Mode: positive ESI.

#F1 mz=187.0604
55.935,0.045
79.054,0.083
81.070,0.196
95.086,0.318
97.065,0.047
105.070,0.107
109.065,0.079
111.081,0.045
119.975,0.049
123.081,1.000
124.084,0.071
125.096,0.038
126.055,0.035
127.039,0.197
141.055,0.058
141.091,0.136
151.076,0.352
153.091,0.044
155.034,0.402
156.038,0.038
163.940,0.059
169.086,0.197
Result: Precursor loses CH4O to 155.034, C2H4O2 to 127.039. Fragments: 155.034 C7H7O4+, 127.039 C6H7O3+. Ion C8H11O5+, likely [M+H]+ of C8H10O5; structure open. RT 1.8 min.

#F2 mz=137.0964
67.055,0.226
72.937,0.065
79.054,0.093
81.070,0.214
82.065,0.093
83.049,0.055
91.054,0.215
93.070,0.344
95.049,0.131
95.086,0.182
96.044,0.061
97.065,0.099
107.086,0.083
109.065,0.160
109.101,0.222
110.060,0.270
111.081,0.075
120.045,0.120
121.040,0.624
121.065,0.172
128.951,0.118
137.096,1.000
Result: Precursor loses CO to 109.101, C2H4 to 109.065, C2H2O to 95.086, C2H6O to 91.054. Ion formula probably C9H13O+. RT 1.9 min.

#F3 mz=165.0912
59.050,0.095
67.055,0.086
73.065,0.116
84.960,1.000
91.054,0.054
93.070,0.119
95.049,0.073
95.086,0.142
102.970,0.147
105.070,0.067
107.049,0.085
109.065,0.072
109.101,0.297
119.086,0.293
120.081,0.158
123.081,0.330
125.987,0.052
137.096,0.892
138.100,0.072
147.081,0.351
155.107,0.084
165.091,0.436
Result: Precursor loses H2O to 147.081, CO to 137.096, C2H2O to 123.081, CH2O2 to 119.086. Small ions: 137.096 C9H13O+, 123.081 C8H11O+, 109.101 C8H13+. RT 1.9 min.

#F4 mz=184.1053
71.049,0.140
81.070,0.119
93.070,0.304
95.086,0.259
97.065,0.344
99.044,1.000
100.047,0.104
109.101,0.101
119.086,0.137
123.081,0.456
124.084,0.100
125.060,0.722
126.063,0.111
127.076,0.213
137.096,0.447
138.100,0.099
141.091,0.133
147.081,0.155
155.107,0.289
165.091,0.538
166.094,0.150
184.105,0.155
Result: The ion is C10H15O3+. The selected precursor is its M+1 isotope peak. RT 1.9 min.

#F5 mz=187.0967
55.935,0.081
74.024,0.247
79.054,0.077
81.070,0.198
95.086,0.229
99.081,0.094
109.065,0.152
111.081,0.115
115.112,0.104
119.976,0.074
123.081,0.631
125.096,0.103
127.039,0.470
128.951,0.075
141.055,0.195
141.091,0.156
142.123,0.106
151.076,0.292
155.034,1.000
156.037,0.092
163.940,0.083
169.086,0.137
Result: Precursor loses 2 H2O to 151.076, CH2O2 to 141.091, C2H6O to 141.055, CH2O2 + H2O to 123.081. Fragment formulas: 127.039 C6H7O3+, 123.081 C8H11O+. Ion C9H15O4+, likely [M+H]+ of C9H14O4; structure open. RT 1.9 min.

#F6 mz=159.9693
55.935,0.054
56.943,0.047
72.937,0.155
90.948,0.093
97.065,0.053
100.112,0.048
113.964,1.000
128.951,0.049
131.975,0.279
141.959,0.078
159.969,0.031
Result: Reads as inorganic or metal-containing ion. RT 1.9 min.

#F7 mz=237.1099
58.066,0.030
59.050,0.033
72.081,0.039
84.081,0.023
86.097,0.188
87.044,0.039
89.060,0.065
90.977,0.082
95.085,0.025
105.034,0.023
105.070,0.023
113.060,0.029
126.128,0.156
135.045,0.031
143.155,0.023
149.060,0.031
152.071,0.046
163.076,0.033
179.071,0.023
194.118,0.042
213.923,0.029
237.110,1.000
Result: Small ions: 89.060 C4H9O2+, 87.044 C4H7O2+, 86.097 C5H12N+. Commonly read as 89.060 (polyethylene glycol unit), 86.097 (leucine or isoleucine immonium), though other structures fit. RT 1.9 min.

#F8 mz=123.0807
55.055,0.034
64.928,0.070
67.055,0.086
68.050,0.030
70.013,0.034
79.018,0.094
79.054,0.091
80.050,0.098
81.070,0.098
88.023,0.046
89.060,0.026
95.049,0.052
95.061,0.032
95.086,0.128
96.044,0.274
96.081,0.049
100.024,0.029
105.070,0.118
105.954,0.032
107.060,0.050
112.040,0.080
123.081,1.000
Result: Precursor loses H2O to 105.070, CO to 95.086, C2H4 to 95.049, C2H2O to 81.070. The ion is C8H11O+. RT 1.9 min.

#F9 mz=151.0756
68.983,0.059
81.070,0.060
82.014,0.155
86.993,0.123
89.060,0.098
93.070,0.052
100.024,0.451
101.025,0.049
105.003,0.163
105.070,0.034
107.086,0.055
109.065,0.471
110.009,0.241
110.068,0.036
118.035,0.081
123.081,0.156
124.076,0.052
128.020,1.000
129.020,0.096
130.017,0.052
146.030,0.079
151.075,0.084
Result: Precursor loses CO to 123.081, C2H2O to 109.065. Fragment formulas: 123.081 C8H11O+, 109.065 C7H9O+. The ion is C9H11O2+. Much of the strong signal is not assigned to this ion. RT 2.0 min.

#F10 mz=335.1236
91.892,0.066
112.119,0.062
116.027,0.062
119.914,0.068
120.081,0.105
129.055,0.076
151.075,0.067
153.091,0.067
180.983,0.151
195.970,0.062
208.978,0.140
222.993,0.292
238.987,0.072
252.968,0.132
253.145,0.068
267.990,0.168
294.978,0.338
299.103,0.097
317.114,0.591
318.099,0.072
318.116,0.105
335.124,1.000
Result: Precursor loses H2O to 317.114, 2 H2O to 299.103. Ion formula probably C14H20N2NaO6+. A better scan would help confirm this. RT 2.0 min.

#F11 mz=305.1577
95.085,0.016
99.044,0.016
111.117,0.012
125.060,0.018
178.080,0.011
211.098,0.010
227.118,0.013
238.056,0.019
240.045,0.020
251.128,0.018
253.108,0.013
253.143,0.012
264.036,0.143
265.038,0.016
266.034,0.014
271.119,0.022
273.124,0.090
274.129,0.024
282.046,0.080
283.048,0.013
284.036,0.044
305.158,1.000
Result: The ion is C12H26NaO7+. Another ion of the same compound would help confirm this. RT 2.0 min.

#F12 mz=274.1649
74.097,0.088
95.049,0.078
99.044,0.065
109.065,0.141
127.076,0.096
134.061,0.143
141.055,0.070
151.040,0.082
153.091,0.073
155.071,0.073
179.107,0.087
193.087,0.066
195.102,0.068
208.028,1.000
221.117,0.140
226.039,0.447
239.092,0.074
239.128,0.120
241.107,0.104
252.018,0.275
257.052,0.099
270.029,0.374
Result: Precursor loses H2O + NH3 to 239.128. The ion is C13H24NO5+. A better scan would help confirm this. Much of the strong signal is not assigned to this ion. RT 2.0 min.

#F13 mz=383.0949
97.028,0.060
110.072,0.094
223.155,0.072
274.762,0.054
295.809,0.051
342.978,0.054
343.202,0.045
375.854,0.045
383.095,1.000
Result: The ion is C15H20NaO10+. Another ion of the same compound would help confirm this. RT 2.0 min.

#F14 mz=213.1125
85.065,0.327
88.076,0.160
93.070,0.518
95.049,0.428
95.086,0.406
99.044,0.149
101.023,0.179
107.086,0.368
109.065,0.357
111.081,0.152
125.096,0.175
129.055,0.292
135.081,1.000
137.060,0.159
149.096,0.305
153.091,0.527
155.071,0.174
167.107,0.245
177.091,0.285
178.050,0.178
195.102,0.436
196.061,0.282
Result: Precursor loses H2O to 195.102, 2 H2O to 177.091, C2H4O2 to 153.091, CH2O2 + H2O to 149.096. The ion is C11H17O4+. A better scan would help confirm this. RT 2.1 min.

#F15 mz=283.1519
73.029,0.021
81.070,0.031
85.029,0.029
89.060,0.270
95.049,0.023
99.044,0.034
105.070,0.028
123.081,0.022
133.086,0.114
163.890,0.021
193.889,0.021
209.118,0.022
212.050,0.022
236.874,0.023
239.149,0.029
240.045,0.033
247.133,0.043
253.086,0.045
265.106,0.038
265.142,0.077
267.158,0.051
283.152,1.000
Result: Precursor loses H2O to 265.142. Ion formula probably C13H24NaO5+. The call may need more than this one scan. RT 2.1 min.

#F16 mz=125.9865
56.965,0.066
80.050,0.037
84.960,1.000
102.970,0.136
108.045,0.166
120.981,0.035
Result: Likely calcium adduct ion: CaC3H4NO2+. RT 2.1 min.

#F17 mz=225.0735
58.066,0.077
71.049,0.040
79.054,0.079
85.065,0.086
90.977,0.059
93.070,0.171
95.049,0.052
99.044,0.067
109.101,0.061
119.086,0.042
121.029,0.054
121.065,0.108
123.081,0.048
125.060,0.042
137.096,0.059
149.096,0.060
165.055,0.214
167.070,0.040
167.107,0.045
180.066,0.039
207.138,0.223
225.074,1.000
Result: Ion C9H14NaO5+, likely [M+Na]+ of C9H14O5; structure open. RT 2.1 min.

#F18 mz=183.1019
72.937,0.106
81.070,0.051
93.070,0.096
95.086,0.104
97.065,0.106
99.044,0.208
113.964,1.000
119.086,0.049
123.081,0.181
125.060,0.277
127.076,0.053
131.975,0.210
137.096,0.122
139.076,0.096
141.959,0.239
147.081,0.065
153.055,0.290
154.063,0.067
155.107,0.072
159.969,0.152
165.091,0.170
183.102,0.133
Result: Precursor loses H2O to 165.091, CH2O2 to 137.096, C2H4O2 to 123.081. Ion C10H15O3+, likely [M+H]+ of C10H14O3; structure open. Much of the strong signal is not assigned to this ion. RT 2.1 min.

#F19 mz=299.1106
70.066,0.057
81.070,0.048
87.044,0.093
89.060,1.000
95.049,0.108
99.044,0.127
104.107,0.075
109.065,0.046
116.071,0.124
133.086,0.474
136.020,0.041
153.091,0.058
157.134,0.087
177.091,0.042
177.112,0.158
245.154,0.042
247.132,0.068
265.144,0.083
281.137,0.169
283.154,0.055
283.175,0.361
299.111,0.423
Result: Ion formula probably C12H20NaO7+. Another ion of the same compound would help confirm this. RT 2.1 min.

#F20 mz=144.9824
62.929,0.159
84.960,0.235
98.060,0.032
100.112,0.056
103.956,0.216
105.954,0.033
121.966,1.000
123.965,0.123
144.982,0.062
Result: Reads as inorganic or metal-containing ion. RT 2.1 min.

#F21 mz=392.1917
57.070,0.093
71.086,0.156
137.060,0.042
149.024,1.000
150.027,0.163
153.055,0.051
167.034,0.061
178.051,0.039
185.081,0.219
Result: Ion formula probably C17H30NO9+. RT 2.1 min.

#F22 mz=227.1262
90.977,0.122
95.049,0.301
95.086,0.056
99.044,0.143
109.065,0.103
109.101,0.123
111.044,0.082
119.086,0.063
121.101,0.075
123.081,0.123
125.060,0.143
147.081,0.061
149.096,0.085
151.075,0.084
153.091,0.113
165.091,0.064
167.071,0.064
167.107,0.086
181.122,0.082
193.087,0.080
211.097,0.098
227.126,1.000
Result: Ion formula probably C10H20NaO4+. The call may need more than this one scan. RT 2.2 min.

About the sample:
Source: Homo sapiens
Mass spectrometer: Q Exactive
Study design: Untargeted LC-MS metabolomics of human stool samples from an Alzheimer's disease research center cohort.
Material: stool
Data set: U19 Stanford ADRC Samples
Tags: metabolomics, stool samples
